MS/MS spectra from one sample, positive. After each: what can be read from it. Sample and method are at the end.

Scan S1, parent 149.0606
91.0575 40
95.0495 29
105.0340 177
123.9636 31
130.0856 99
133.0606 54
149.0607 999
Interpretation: Best ion formula, uncertain: C9H9O2+. Elutes at 403 s.

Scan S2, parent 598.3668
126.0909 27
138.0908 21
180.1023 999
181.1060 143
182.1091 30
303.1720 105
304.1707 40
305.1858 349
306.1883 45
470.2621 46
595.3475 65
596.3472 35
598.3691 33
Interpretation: Tentatively Stercobilinogen, CCC1C(=O)NC(Cc2[nH]c(Cc3[nH]c(CC4NC(=O)C(C)C4CC)c(C)c3CCC(=O)O)c(CCC(=O)O)c2C)C1C (C33H48N4O6, [M+H]+). The selected precursor is its M+1 isotope peak. Elutes at 281 s.

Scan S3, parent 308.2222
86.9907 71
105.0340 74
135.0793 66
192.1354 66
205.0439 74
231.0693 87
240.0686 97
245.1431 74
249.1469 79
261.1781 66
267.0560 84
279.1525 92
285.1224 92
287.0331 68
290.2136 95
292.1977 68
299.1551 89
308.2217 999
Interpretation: Best ion formula, uncertain: C18H30NO3+. Elutes at 219 s.

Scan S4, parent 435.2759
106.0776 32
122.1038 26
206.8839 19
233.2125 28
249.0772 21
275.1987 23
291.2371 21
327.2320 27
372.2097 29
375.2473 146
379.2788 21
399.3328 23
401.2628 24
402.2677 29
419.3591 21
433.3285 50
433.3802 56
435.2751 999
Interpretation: Best ion formula, uncertain: C23H40NaO6+. This scan alone may not settle the call. Elutes at 446 s.

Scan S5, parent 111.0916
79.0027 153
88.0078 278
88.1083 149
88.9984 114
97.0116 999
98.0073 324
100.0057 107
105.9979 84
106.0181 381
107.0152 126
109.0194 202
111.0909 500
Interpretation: Best ion formula, uncertain: C6H11N2+. This scan alone may not settle the call. Much of the strong signal is not assigned to this ion. Elutes at 503 s.

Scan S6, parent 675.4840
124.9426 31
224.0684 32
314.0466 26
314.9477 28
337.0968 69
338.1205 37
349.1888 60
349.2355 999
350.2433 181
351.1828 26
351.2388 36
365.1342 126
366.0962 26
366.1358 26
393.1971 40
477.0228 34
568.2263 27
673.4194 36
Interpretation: Best ion formula, uncertain: C38H68NaO8+. Elutes at 365 s.

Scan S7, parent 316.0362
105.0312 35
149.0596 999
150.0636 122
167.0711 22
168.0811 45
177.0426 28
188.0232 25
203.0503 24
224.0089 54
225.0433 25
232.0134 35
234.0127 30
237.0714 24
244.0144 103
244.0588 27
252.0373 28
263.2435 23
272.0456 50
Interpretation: Likely Efavirenz, O=C1Nc2ccc(Cl)cc2C(C#CC2CC2)(C(F)(F)F)O1 or a close isomer (C14H9ClF3NO2, [M+H]+). This scan alone may not settle the call. Elutes at 318 s.
Possible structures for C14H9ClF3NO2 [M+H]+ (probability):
  Efavirenz, O=C1Nc2ccc(Cl)cc2C(C#CC2CC2)(C(F)(F)F)O1 (10%)
  C#CC1(C2(C(F)(F)F)OC(=O)Nc3ccc(Cl)cc32)CC1 (3%)
  none of these (87%)
Peaks:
  272.0456 C13H10ClF3N+
  244.0144 C11H6ClF3N+
  168.0811 C12H10N+
  149.0596 C9H9O2+

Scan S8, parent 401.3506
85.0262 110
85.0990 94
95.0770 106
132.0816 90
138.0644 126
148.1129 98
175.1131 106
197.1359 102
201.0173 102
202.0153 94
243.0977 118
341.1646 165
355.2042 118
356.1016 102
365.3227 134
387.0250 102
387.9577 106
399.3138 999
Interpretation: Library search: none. Formula: undetermined. By mass alone: 148.1129 C10H14N+, 132.0816 C9H10N+. Elutes at 478 s.

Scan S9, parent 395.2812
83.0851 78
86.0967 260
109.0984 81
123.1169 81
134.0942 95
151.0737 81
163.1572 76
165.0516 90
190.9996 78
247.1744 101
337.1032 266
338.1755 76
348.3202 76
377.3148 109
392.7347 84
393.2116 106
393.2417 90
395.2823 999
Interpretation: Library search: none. Formula: undetermined. By mass alone: 123.1169 C9H15+, 86.0967 C5H12N+, 83.0851 C6H11+. Possible markers: 86.0967 (leucine or isoleucine immonium). Elutes at 435 s.

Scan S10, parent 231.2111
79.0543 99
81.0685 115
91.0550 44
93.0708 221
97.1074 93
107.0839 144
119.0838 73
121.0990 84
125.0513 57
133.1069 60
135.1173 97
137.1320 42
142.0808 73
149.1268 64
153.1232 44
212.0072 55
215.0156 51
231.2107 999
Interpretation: Best ion formula, uncertain: C17H27+. Elutes at 304 s.

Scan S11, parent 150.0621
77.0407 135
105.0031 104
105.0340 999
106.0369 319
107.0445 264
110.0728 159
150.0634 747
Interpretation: Best ion formula, uncertain: C9H9O2+. The selected precursor is its M+1 isotope peak. Elutes at 299 s.

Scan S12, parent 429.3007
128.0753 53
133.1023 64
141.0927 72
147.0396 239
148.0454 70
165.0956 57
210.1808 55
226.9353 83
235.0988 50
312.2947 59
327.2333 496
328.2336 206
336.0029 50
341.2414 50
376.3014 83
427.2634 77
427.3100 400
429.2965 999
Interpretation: Best ion formula, uncertain: C27H41O4+. This scan alone may not settle the call. Elutes at 473 s.

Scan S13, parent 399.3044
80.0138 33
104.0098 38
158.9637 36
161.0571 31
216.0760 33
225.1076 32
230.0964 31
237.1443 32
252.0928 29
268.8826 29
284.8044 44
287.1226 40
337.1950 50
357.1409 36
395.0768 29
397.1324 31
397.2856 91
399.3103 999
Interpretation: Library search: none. Formula: undetermined. By mass alone: 80.0138 C4H2NO+. Elutes at 552 s.

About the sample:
Sample origin: Homo sapiens
Instrument: impact
Preparation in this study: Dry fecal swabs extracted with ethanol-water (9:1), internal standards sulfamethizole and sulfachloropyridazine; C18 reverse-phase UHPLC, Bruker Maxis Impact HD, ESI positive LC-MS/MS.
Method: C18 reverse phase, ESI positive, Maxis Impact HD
Material: feces
Time: day 24
Extract: ethanol-water (9:1)
Clinical group: healthy
Project: Malawi Legume Study
